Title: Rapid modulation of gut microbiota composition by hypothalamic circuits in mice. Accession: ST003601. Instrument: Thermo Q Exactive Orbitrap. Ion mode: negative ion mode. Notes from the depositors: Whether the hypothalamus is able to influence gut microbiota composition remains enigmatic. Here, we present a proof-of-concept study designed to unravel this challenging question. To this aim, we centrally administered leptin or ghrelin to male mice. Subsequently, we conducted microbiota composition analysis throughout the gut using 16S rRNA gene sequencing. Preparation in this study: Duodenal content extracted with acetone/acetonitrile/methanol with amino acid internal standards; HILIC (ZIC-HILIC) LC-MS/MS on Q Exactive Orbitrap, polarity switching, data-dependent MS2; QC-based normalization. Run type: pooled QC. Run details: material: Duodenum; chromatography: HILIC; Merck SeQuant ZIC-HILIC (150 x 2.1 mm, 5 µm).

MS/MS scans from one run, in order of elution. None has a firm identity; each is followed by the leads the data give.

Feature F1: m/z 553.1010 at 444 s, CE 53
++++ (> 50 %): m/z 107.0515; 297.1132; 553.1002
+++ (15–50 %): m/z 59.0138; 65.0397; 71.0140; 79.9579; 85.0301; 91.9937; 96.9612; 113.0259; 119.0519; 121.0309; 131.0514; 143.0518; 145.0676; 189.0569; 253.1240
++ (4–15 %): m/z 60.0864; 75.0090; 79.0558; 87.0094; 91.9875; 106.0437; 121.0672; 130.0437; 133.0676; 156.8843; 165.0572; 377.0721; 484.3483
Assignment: C24H25O13S-; most likely C24H26O13S as [M-H]-. No structure assigned. (p = 0.74).
Peaks:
553.1002 precursor
377.0721 C14H17O12-
297.1132 C18H17O4-
253.1240 C17H17O2-
131.0514 C9H7O-
96.9612 HO4S-
87.0094 C3H3O3-
85.0301 C4H5O2-
79.0558 C6H7-
75.0090 C2H3O3-
71.0140 C3H3O2-
65.0397 C5H5-
59.0138 C2H3O2-

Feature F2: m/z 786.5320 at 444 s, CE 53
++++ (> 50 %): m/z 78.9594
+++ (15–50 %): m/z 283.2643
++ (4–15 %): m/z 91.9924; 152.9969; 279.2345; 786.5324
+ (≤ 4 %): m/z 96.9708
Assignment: No formula scored well. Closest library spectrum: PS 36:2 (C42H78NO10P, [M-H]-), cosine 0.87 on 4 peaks; too weak to name it.

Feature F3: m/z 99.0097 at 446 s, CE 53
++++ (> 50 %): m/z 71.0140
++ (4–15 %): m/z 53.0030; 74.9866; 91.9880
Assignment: Best ion formula, uncertain: C4H3O3-. (p = 0.82).
Peaks:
71.0140 C3H3O2- loss of CO
53.0030 C3HO- loss of CH2O2

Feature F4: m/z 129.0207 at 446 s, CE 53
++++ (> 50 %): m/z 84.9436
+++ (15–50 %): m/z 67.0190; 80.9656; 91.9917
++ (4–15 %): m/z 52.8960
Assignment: Likely inorganic or metal-containing ion. (p = 0.80)

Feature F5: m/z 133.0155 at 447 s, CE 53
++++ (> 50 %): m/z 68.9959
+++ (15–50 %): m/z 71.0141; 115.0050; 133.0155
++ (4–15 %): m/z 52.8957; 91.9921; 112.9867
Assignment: Best ion formula, uncertain: C5HN4O-. A better scan would help confirm this. The spectrum may be mixed.

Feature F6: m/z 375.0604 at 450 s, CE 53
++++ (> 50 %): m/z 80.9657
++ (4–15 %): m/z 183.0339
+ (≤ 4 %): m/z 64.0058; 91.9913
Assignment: Best ion formula, uncertain: C11H19O12S-. A better scan would help confirm this. (p = 0.69).
Peaks:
183.0339 C5H11O5S-
80.9657 HO3S-

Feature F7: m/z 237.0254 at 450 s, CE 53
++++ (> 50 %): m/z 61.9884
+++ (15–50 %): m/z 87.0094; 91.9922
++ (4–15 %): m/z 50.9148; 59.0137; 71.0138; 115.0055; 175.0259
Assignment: Best ion formula, uncertain: C7H9O9-. This ion alone may not settle the call. Much of the strong signal is not assigned to this ion.

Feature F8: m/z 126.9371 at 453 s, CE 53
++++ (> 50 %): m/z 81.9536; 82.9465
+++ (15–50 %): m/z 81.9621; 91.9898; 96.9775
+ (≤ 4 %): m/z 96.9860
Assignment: Likely inorganic or metal-containing ion. (p = 0.80)

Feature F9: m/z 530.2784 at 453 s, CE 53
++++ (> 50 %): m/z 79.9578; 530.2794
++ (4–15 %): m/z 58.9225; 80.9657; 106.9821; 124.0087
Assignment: C26H44NO8S-; most likely C26H45NO8S as [M-H]-. No structure assigned. (p = 0.83).
Peaks:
530.2794 precursor
80.9657 HO3S-

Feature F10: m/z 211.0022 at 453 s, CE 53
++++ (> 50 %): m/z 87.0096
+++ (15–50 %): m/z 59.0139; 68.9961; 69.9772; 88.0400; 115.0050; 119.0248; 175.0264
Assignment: Losses from the precursor: HCl to 175.0264. Small ions: 59.0139 C2H3O2-. No formula scored well. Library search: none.

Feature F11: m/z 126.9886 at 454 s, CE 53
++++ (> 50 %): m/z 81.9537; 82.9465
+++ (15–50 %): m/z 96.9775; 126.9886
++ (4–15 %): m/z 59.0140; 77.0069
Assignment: Likely inorganic or metal-containing ion. (p = 0.80) The spectrum may be mixed.

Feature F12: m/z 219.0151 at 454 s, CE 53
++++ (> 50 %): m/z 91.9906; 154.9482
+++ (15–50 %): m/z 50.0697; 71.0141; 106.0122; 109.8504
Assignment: Best ion formula, uncertain: C7H7O8-. This ion alone may not settle the call. Much of the strong signal is not assigned to this ion.

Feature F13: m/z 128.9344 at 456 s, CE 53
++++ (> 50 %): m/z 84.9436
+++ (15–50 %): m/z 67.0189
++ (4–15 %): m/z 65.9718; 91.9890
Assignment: Likely inorganic or metal-containing ion. (p = 0.65) The spectrum may be mixed.

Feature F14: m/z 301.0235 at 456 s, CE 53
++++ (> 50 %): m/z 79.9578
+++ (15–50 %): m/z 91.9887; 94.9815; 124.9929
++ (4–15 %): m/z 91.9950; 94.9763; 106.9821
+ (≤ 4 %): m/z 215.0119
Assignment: Tentative formulas, best first: C8H13O10S- (score 0.18, explains 31%). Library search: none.

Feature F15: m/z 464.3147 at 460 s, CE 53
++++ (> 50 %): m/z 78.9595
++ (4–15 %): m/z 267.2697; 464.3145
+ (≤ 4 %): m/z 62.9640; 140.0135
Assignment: C23H47NO6P-; most likely C23H48NO6P as [M-H]-. No structure assigned. (p = 0.99).
Peaks:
464.3145 precursor
267.2697 C18H35O-
78.9595 O3P-

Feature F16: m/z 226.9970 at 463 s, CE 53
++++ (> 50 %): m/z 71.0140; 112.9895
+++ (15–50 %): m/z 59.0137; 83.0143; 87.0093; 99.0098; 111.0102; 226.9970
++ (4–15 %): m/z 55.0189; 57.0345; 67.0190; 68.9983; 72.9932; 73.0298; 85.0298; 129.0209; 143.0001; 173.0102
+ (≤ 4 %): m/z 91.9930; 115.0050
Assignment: Losses from the precursor: H3PO4 to 129.0209. Small ions: 87.0093 C3H3O3-, 85.0298 C4H5O2-, 83.0143 C4H3O2-, 73.0298 C3H5O2-, 72.9932 C2HO3-, 71.0140 C3H3O2-, 67.0190 C4H3O-, 59.0137 C2H3O2-, 57.0345 C3H5O-, 55.0189 C3H3O-. No formula scored well. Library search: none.
